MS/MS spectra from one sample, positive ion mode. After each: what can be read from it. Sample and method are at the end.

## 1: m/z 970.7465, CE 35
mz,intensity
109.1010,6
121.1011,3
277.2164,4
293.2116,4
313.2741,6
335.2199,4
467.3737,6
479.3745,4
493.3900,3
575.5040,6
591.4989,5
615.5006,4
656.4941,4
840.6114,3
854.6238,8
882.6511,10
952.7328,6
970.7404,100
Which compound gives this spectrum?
Losses from the precursor: H2O to 952.7328. By mass alone: 109.1010 C8H13+. Observed at 7.5 min.

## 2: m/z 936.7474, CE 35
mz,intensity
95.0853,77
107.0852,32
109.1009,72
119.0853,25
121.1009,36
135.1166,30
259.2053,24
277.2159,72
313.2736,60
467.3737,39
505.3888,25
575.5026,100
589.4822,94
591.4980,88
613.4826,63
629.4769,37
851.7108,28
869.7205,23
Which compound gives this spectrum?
By mass alone: 119.0853 C9H11+, 109.1009 C8H13+, 107.0852 C8H11+, 95.0853 C7H11+. Observed at 7.5 min.

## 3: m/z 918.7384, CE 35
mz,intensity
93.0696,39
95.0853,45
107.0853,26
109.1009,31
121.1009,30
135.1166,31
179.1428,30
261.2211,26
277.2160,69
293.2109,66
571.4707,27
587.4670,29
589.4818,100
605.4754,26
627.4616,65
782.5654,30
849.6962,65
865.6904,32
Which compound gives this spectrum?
Tentative composition C55H100NO9+. Observed at 7.5 min.
Fragment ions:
- 93.0696: C7H9+
- 95.0853: C7H11+
- 107.0853: C8H11+
- 109.1009: C8H13+
- 179.1428: C12H19O+
- 261.2211: C18H29O+
- 277.2160: C18H29O2+
- 293.2109: C18H29O3+
- 571.4707: C37H63O4+
- 587.4670: C37H63O5+
- 589.4818: C37H65O5+
- 605.4754: C37H65O6+
- 865.6904: C55H93O7+ (2 H2O + NH3 lost)

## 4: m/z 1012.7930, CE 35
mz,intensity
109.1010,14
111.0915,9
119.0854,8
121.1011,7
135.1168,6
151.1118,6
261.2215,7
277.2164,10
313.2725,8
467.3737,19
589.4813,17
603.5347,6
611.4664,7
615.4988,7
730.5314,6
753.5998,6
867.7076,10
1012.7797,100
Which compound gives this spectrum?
By mass alone: 151.1118 C10H15O+, 119.0854 C9H11+, 111.0915 C6H11N2+, 109.1010 C8H13+. Observed at 7.5 min.

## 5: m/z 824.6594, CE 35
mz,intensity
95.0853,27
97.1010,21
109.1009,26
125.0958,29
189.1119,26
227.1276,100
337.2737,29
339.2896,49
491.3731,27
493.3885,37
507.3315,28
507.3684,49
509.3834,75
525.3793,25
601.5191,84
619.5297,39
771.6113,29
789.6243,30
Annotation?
Tentative composition C48H90NO9+. Observed at 7.5 min.
Fragment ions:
- 95.0853: C7H11+
- 97.1010: C7H13+
- 109.1009: C8H13+
- 125.0958: C8H13O+
- 189.1119: C9H17O4+
- 227.1276: C12H19O4+
- 337.2737: C21H37O3+
- 339.2896: C21H39O3+
- 491.3731: C30H51O5+
- 493.3885: C30H53O5+
- 507.3684: C30H51O6+
- 509.3834: C30H53O6+
- 525.3793: C30H53O7+
- 601.5191: C39H69O4+
- 619.5297: C39H71O5+
- 771.6113: C48H83O7+ (2 H2O + NH3 lost)
- 789.6243: C48H85O8+ (H2O + NH3 lost)

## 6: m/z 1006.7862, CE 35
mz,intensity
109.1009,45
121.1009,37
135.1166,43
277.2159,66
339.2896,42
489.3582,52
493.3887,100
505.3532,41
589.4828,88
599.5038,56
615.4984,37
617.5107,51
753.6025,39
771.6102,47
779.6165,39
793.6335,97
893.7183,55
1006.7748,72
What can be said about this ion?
By mass alone: 109.1009 C8H13+. Observed at 7.5 min.

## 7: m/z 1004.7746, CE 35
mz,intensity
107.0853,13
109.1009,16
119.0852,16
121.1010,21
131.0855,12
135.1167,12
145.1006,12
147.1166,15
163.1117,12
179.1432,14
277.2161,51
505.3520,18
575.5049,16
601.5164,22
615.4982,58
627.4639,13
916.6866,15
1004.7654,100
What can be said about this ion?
By mass alone: 163.1117 C11H15O+, 147.1166 C11H15+, 145.1006 C11H13+, 131.0855 C10H11+, 119.0852 C9H11+, 109.1009 C8H13+, 107.0853 C8H11+. Observed at 7.5 min.

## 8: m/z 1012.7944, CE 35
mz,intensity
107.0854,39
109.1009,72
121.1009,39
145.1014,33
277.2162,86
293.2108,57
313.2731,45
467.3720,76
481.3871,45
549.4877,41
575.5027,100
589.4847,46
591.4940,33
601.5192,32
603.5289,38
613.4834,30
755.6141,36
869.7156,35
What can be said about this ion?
By mass alone: 145.1014 C11H13+, 109.1009 C8H13+, 107.0854 C8H11+. Observed at 7.5 min.

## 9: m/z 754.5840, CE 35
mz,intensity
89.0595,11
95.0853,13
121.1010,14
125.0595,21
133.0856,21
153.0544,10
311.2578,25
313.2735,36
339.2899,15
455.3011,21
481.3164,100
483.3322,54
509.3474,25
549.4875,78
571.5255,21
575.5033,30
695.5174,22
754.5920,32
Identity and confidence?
By mass alone: 153.0544 C8H9O3+, 125.0595 C7H9O2+, 95.0853 C7H11+, 89.0595 C4H9O2+. The spectrum may be mixed. Observed at 7.5 min.

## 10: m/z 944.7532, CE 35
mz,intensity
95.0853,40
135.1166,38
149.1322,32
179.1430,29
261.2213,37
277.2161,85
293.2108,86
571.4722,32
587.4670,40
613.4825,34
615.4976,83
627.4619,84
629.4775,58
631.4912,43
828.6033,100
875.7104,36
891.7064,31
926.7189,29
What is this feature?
Tentative composition C57H102NO9+. Observed at 7.5 min.
Fragment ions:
- 95.0853: C7H11+
- 149.1322: C11H17+
- 179.1430: C12H19O+
- 261.2213: C18H29O+
- 277.2161: C18H29O2+
- 293.2108: C18H29O3+
- 571.4722: C37H63O4+
- 587.4670: C37H63O5+
- 613.4825: C39H65O5+
- 615.4976: C39H67O5+
- 627.4619: C39H63O6+
- 629.4775: C39H65O6+
- 631.4912: C39H67O6+
- 891.7064: C57H95O7+ (2 H2O + NH3 lost)
- 926.7189: C57H98O9+•

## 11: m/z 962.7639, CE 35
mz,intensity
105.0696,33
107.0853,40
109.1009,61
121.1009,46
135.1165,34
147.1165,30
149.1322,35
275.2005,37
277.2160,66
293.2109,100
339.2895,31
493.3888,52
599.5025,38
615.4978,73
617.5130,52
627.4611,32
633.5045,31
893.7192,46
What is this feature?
Tentative composition C57H104NO10+. Another ion of the same compound would help confirm this. Observed at 7.5 min.
Fragment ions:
- 105.0696: C8H9+
- 107.0853: C8H11+
- 109.1009: C8H13+
- 147.1165: C11H15+
- 149.1322: C11H17+
- 275.2005: C18H27O2+
- 277.2160: C18H29O2+
- 293.2109: C18H29O3+
- 339.2895: C21H39O3+
- 493.3888: C30H53O5+
- 599.5025: C39H67O4+
- 615.4978: C39H67O5+
- 617.5130: C39H69O5+

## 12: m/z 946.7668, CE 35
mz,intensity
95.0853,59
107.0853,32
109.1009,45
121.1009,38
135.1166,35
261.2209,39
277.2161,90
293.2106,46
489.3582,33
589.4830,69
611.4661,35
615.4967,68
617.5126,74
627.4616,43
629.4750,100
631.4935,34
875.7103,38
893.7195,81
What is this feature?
Tentative composition C57H104NO9+. Observed at 7.5 min.
Fragment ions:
- 95.0853: C7H11+
- 107.0853: C8H11+
- 109.1009: C8H13+
- 261.2209: C18H29O+
- 277.2161: C18H29O2+
- 293.2106: C18H29O3+
- 489.3582: C30H49O5+
- 589.4830: C37H65O5+
- 615.4967: C39H67O5+
- 617.5126: C39H69O5+
- 629.4750: C39H65O6+
- 631.4935: C39H67O6+
- 875.7103: C57H95O6+ (H9NO3 lost)
- 893.7195: C57H97O7+ (2 H2O + NH3 lost)

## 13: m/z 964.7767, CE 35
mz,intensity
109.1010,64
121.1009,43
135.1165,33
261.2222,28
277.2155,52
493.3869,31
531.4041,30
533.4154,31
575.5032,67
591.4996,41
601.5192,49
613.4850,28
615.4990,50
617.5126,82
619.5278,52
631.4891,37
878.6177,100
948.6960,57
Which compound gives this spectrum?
By mass alone: 109.1010 C8H13+. Observed at 7.5 min.

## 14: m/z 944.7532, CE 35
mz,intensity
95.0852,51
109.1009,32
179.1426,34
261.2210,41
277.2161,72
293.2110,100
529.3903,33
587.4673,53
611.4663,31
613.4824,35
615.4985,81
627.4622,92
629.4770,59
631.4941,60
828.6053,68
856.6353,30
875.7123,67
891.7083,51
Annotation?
C57H102NO9+; most likely C57H98O9 as [M+NH4]+. No structure assigned. Observed at 7.4 min.
Fragment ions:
- 95.0852: C7H11+
- 109.1009: C8H13+
- 179.1426: C12H19O+
- 261.2210: C18H29O+
- 277.2161: C18H29O2+
- 293.2110: C18H29O3+
- 529.3903: C33H53O5+
- 587.4673: C37H63O5+
- 611.4663: C39H63O5+
- 613.4824: C39H65O5+
- 615.4985: C39H67O5+
- 627.4622: C39H63O6+
- 629.4770: C39H65O6+
- 631.4941: C39H67O6+
- 891.7083: C57H95O7+ (2 H2O + NH3 lost)

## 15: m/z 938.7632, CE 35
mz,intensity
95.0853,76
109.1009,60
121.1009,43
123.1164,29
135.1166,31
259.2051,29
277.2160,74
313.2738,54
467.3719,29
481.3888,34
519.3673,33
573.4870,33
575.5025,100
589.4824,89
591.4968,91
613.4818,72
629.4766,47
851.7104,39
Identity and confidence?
By mass alone: 123.1164 C9H15+, 109.1009 C8H13+, 95.0853 C7H11+. Observed at 7.5 min.

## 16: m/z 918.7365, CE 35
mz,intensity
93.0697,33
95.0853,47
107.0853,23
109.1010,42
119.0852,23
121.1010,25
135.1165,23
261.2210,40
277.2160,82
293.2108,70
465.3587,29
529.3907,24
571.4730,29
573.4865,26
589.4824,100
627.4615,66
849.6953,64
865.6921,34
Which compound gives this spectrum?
Tentative composition C55H100NO9+. Observed at 7.5 min.
Fragment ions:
- 93.0697: C7H9+
- 95.0853: C7H11+
- 107.0853: C8H11+
- 109.1010: C8H13+
- 119.0852: C9H11+
- 261.2210: C18H29O+
- 277.2160: C18H29O2+
- 293.2108: C18H29O3+
- 571.4730: C37H63O4+
- 573.4865: C37H65O4+
- 589.4824: C37H65O5+
- 865.6921: C55H93O7+ (2 H2O + NH3 lost)

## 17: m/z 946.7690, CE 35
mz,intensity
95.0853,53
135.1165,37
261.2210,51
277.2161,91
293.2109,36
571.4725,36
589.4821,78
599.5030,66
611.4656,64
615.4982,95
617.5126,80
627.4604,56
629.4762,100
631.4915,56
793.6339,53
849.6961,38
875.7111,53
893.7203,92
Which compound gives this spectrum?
Tentative composition C57H104NO9+. Observed at 7.5 min.
Fragment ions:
- 95.0853: C7H11+
- 261.2210: C18H29O+
- 277.2161: C18H29O2+
- 293.2109: C18H29O3+
- 571.4725: C37H63O4+
- 589.4821: C37H65O5+
- 599.5030: C39H67O4+
- 615.4982: C39H67O5+
- 617.5126: C39H69O5+
- 629.4762: C39H65O6+
- 631.4915: C39H67O6+
- 849.6961: C55H93O6+ (C2H11NO3 lost)
- 875.7111: C57H95O6+ (H9NO3 lost)
- 893.7203: C57H97O7+ (2 H2O + NH3 lost)

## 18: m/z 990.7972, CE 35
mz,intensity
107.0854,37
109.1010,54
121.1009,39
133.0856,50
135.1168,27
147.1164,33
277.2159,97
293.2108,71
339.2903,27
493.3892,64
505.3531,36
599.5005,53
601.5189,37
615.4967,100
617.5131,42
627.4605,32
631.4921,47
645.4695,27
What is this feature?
By mass alone: 147.1164 C11H15+, 109.1010 C8H13+, 107.0854 C8H11+. Observed at 7.5 min.

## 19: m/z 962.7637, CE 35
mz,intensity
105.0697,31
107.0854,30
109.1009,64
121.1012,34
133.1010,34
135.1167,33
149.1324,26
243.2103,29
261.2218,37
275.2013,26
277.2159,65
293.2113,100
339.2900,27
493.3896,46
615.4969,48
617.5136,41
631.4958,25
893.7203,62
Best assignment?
By mass alone: 149.1324 C11H17+, 109.1009 C8H13+, 107.0854 C8H11+, 105.0697 C8H9+. Observed at 7.5 min.

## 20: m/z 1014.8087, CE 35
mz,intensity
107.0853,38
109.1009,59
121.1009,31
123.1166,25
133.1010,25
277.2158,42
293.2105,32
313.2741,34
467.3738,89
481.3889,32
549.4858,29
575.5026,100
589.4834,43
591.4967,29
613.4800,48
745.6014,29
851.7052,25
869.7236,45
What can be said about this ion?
By mass alone: 123.1166 C9H15+, 109.1009 C8H13+, 107.0853 C8H11+. Observed at 7.5 min.

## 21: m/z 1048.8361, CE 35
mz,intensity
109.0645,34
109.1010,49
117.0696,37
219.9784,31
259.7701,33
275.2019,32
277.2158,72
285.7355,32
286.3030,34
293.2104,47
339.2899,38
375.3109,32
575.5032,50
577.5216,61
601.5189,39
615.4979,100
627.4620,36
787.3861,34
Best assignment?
By mass alone: 117.0696 C9H9+, 109.1010 C8H13+, 109.0645 C7H9O+. Observed at 7.5 min.

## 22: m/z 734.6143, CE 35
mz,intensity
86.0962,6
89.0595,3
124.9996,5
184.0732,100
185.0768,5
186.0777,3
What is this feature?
By mass alone: 86.0962 C5H12N+. Tentative formulas, best first: C40H85N3O6P+ (100% of fragment height). The spectrum may be mixed. Observed at 7.5 min.

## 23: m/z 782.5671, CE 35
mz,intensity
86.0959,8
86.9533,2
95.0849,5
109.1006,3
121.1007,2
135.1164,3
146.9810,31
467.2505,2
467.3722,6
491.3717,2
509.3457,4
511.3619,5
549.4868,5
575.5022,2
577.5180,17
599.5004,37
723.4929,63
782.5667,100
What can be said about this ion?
Tentative composition C42H82NNaO8P+. Class: Glycerophospholipids. Observed at 7.5 min.
Fragment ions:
- 86.0959: C5H12N+
- 95.0849: C7H11+
- 109.1006: C8H13+
- 146.9810: C2H5NaO4P+
- 467.3722: C28H51O5+
- 723.4929: C39H73NaO8P+ (C3H9N lost)
- 782.5667: C42H82NNaO8P+ (precursor)

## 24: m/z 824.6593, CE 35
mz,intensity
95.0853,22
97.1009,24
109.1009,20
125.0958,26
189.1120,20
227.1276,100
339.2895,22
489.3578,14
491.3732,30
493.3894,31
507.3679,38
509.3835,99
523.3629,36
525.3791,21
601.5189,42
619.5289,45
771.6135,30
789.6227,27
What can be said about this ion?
Tentative composition C48H90NO9+. Observed at 7.5 min.
Fragment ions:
- 95.0853: C7H11+
- 97.1009: C7H13+
- 109.1009: C8H13+
- 125.0958: C8H13O+
- 189.1120: C9H17O4+
- 227.1276: C12H19O4+
- 339.2895: C21H39O3+
- 491.3732: C30H51O5+
- 493.3894: C30H53O5+
- 507.3679: C30H51O6+
- 509.3835: C30H53O6+
- 523.3629: C30H51O7+
- 525.3791: C30H53O7+
- 601.5189: C39H69O4+
- 619.5289: C39H71O5+
- 771.6135: C48H83O7+ (2 H2O + NH3 lost)
- 789.6227: C48H85O8+ (H2O + NH3 lost)

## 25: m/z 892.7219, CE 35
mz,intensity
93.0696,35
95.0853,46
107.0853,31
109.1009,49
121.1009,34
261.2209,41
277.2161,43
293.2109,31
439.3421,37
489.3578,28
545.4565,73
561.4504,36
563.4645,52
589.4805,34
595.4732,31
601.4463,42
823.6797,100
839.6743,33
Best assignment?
Tentative composition C53H98NO9+. Another ion of the same compound would help confirm this. Observed at 7.4 min.
Fragment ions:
- 93.0696: C7H9+
- 95.0853: C7H11+
- 107.0853: C8H11+
- 109.1009: C8H13+
- 261.2209: C18H29O+
- 277.2161: C18H29O2+
- 293.2109: C18H29O3+
- 439.3421: C26H47O5+
- 489.3578: C30H49O5+
- 545.4565: C35H61O4+
- 561.4504: C35H61O5+
- 563.4645: C35H63O5+
- 589.4805: C37H65O5+
- 839.6743: C53H91O7+ (2 H2O + NH3 lost)

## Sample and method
Organism or sample type: Homo sapiens
Instrument: Obitrap ID-X Tribrid
Run details: clinical group: deceased body donor; method: reversed-phase C18, positive ESI, lipidomics; time: 872 days post-mortem; decomposition stage: Skeletonised; material: tibial bone
Study: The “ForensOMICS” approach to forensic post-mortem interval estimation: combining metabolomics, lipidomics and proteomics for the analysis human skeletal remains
